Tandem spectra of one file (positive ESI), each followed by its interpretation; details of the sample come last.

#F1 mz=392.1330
123.0443 16 C7H7O2+
137.0599 2
139.0389 13 C7H7O3+
147.0440 8 C9H7O2+
149.0233 83 C8H5O3+
150.0266 15
151.0390 71 C8H7O3+
152.0423 6
153.0546 3
163.0389 5 C9H7O3+
165.0546 8 C9H9O3+
167.0339 9 C8H7O4+
167.0702 5 C9H11O3+
181.0497 8 C9H9O4+
193.0496 7 C10H9O4+ (loss of C9H13NO4)
207.0649 2
213.0763 5 C10H13O5+ (loss of C9H9NO3)
231.0651 2
285.0748 5 C16H13O5+ (loss of C3H9NO3)
303.0861 100 C16H15O6+ (loss of C3H7NO2)
304.0894 23
305.0909 3
What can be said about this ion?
Ion C19H22NO8+, likely [M+NH4]+ of C19H18O8; structure open. Estimated probability 0.89. Retention 1.6 min.

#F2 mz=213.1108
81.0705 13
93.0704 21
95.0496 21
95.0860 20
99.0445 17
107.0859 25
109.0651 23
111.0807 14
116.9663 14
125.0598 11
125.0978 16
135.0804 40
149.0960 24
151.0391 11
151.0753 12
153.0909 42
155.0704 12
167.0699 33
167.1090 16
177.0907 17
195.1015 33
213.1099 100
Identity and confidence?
Neutral losses: H2O to 195.1015, 2 H2O to 177.0907, C2H6O to 167.0699. Low-mass fragments fit 111.0807 C7H11O+, 109.0651 C7H9O+, 107.0859 C8H11+, 99.0445 C5H7O2+, 95.0860 C7H11+, 95.0496 C6H7O+, 93.0704 C7H9+, 81.0705 C6H9+. Retention 1.6 min.

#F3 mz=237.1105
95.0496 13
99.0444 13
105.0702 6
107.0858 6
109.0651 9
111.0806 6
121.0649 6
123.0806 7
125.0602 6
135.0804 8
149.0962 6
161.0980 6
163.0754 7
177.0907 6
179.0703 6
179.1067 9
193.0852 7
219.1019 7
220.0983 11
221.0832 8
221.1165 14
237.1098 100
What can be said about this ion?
Tentative composition C11H18NaO4+. A better scan would help confirm this. Retention 1.6 min.

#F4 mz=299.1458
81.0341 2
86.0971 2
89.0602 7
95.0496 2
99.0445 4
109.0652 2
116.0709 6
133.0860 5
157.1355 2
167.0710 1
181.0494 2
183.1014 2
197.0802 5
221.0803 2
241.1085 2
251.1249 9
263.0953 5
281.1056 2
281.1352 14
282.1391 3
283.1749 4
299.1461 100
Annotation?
Neutral losses: H2O to 281.1352. Low-mass fragments fit 116.0709 C5H10NO2+, 109.0652 C7H9O+, 99.0445 C5H7O2+, 95.0496 C6H7O+, 89.0602 C4H9O2+, 86.0971 C5H12N+, 81.0341 C5H5O+. Ranked ion formulas (unconfirmed): C10H23N2O8+ (score 0.09, explains 61%). Retention 1.6 min.

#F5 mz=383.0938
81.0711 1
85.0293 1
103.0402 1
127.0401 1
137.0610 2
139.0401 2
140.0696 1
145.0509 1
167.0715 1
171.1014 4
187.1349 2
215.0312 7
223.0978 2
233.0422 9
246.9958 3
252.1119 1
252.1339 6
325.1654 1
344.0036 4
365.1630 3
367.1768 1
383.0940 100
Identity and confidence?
Tentative composition C15H20NaO10+. A better scan would help confirm this. Retention 1.6 min.

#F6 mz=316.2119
81.0704 6 C6H9+
84.0813 5 C5H10N+
85.0402 13
102.0917 100 C5H12NO+
103.0950 6
113.0713 5
115.0392 5 C5H7O3+
116.0708 29 C5H10NO2+
123.1170 23 C9H15+ (loss of C7H15NO5)
137.0706 6
149.0598 4 C9H9O2+ (loss of C7H21NO3)
159.0762 9
170.0574 9
171.1490 4
182.0925 10
185.0805 6 C9H13O4+ (loss of C7H17NO)
197.0808 9
200.1029 59
263.0911 12
282.1808 4
300.1914 10
316.2116 55 C16H30NO5+ precursor
What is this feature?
Ion C16H30NO5+, likely [M+H]+ of C16H29NO5; structure open. Estimated probability 0.84. Retention 1.6 min.
Structure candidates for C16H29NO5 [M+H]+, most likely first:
- 0.13 COC(=O)CCC(=O)OCCN1C(C)(C)CC(O)CC1(C)C
- 0.87 other

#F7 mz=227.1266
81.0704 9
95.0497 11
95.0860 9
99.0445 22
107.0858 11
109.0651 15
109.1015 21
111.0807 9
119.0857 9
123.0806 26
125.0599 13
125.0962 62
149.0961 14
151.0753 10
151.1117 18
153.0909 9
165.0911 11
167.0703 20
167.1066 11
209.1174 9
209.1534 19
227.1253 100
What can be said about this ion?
Neutral losses: H2O to 209.1174, C2H4O2 to 167.1066. Ranked ion formulas (unconfirmed): C12H19O4+ (score 0.84, explains 94%). Under C12H19O4+: assigned ions: 209.1174 C12H17O3+, 167.1066 C10H15O2+, 167.0703 C9H11O3+, 165.0911 C10H13O2+, 151.1117 C10H15O+, 151.0753 C9H11O2+, 125.0599 C7H9O2+, 119.0857 C9H11+, 111.0807 C7H11O+, 109.1015 C8H13+, 109.0651 C7H9O+, 107.0858 C8H11+, 99.0445 C5H7O2+, 95.0860 C7H11+, 95.0497 C6H7O+, 81.0704 C6H9+. Retention 1.6 min.

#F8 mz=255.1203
93.0704 4 C7H9+ (loss of C4H11NaO5)
95.0495 7 C6H7O+ (loss of C5H13NaO4)
97.0652 4 C6H9O+ (loss of C5H11NaO4)
99.0444 10 C5H7O2+ (loss of C6H13NaO3)
109.0651 8 C7H9O+ (loss of C4H11NaO4)
111.0808 7 C7H11O+ (loss of C4H9NaO4)
123.0806 6
125.0595 5 C7H9O2+ (loss of C4H11NaO3)
135.0805 6
149.0960 4
153.0912 4
165.0900 5
167.0689 4 C7H12NaO3+ (loss of C4H8O2)
177.0912 4 C11H13O2+ (loss of H7NaO3)
181.0845 4 C8H14NaO3+ (loss of C3H6O2)
183.0994 11 C8H16NaO3+ (loss of C3H4O2)
193.1216 4
219.1010 4
225.1096 6 C10H18NaO4+ (loss of CH2O)
237.1108 8 C11H18NaO4+ (loss of H2O)
239.1266 5
255.1201 100 C11H20NaO5+ precursor
Identity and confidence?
Tentative composition C11H20NaO5+. This ion alone may not settle the call. Estimated probability 0.79. Retention 1.7 min.

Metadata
Listed for the study as a whole: Homo sapiens, environmental samples
Mass spectrometer: Orbitrap (Q-Exactive)
Study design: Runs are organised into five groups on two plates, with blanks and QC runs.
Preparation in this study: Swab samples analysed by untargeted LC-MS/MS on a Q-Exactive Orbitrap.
Material: swab
